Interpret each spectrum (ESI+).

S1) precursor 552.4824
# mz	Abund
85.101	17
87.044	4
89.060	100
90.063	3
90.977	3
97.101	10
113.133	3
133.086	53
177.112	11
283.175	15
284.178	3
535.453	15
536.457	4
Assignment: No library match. No formula scored well. Fragments with one fitting formula: 97.101 C7H13+, 89.060 C4H9O2+, 85.101 C6H13+. RT 758 s.

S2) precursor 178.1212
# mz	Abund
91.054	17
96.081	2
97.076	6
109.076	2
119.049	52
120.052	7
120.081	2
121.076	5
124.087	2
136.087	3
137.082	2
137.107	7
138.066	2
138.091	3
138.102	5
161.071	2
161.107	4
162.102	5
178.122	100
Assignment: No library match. No formula scored well. Fragments with one fitting formula: 162.102 C9H12N3+, 138.102 C7H12N3+, 137.107 C8H13N2+, 136.087 C7H10N3+, 121.076 C7H9N2+, 91.054 C7H7+. RT 783 s.

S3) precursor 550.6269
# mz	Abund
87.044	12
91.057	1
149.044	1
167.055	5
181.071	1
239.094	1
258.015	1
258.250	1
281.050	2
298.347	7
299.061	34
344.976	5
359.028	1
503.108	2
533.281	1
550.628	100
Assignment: Reads as siloxane background ion. Confidence 0.95. RT 776 s.

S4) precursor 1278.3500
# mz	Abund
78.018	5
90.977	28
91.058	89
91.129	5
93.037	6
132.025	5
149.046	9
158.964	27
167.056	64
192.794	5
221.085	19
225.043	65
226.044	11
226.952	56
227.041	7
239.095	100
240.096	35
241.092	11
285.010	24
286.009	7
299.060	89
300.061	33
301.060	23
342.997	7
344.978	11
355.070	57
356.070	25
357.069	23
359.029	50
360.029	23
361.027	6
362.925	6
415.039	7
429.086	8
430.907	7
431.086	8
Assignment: Reads as siloxane background ion. Confidence 0.95. RT 780 s.

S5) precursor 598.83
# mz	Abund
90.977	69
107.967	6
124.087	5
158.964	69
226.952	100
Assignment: Reads as inorganic or metal-containing ion. Confidence 0.80. RT 783 s.

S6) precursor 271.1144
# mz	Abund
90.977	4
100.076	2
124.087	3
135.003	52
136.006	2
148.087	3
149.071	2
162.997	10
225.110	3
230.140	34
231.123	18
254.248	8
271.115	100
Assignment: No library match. No formula scored well. Fragments with one fitting formula: 148.087 C8H10N3+, 124.087 C6H10N3+. RT 775 s.

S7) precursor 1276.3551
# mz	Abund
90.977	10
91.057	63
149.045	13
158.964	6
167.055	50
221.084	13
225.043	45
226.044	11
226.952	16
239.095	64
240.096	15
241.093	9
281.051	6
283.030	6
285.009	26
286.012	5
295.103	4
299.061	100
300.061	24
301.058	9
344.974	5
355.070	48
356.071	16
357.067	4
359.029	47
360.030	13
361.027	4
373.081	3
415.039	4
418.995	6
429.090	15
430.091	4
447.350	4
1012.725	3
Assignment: Reads as siloxane background ion. Confidence 0.95. RT 744 s.

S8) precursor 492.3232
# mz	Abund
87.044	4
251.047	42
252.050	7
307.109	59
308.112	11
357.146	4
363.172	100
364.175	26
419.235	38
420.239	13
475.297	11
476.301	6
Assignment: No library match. No formula scored well. RT 763 s.

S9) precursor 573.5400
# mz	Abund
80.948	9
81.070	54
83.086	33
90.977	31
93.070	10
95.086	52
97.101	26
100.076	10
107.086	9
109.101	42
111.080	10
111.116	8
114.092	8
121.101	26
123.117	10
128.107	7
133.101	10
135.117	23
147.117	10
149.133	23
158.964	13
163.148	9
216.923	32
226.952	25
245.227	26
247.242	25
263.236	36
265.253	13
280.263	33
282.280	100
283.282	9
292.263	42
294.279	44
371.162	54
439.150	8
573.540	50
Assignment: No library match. No formula scored well. Fragments with one fitting formula: 163.148 C12H19+, 149.133 C11H17+, 147.117 C11H15+, 135.117 C10H15+, 133.101 C10H13+, 128.107 C7H14NO+, 123.117 C9H15+, 121.101 C9H13+, 114.092 C6H12NO+, 111.116 C8H15+, 109.101 C8H13+, 107.086 C8H11+, 100.076 C5H10NO+, 97.101 C7H13+, 95.086 C7H11+, 93.070 C7H9+, 83.086 C6H11+, 81.070 C6H9+. RT 739 s.

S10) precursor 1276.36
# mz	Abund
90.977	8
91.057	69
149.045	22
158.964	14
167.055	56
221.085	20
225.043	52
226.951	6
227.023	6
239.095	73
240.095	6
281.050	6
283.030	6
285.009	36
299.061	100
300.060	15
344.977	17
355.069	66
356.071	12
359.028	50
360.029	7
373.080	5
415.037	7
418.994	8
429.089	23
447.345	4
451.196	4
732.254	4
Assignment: Reads as siloxane background ion. Confidence 0.95. RT 774 s.

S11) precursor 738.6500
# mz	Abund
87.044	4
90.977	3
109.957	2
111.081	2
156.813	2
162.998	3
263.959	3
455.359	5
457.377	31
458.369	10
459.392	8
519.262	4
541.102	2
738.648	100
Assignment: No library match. No formula scored well. Fragments with one fitting formula: 111.081 C7H11O+, 87.044 C4H7O2+. RT 771 s.

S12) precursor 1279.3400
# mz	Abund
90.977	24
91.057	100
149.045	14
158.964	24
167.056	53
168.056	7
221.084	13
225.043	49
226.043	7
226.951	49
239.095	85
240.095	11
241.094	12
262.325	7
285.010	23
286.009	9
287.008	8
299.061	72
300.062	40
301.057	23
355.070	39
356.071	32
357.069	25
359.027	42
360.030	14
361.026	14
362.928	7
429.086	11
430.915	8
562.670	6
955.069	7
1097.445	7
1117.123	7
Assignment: Reads as siloxane background ion. Confidence 0.95. RT 756 s.

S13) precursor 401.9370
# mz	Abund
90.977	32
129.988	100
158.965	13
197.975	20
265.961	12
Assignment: Reads as inorganic or metal-containing ion. Confidence 0.80. RT 738 s.

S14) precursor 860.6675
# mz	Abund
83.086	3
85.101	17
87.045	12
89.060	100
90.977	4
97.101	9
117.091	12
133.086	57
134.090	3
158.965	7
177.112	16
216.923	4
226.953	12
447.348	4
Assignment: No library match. No formula scored well. Fragments with one fitting formula: 117.091 C6H13O2+, 97.101 C7H13+, 89.060 C4H9O2+, 87.045 C4H7O2+, 85.101 C6H13+. RT 749 s.

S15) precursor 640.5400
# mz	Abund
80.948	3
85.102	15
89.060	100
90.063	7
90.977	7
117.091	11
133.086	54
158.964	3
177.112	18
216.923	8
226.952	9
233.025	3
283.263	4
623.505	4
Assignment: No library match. No formula scored well. Fragments with one fitting formula: 117.091 C6H13O2+, 89.060 C4H9O2+, 85.102 C6H13+. RT 756 s.

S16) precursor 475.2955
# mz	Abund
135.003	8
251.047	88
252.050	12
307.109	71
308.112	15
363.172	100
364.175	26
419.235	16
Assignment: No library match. No formula scored well. RT 765 s.

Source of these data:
Source given for the study: environmental samples
MS platform: Q Exactive
Study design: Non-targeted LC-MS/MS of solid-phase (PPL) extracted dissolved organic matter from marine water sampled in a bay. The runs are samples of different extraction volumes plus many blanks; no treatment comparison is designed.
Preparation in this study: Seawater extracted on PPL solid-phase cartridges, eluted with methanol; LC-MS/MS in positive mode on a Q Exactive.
Method: positive mode
Extract: PPL solid-phase extraction
Material: seawater dissolved organic matter
Project: Marine DOM Hawaii K-Bay Survey
Keywords: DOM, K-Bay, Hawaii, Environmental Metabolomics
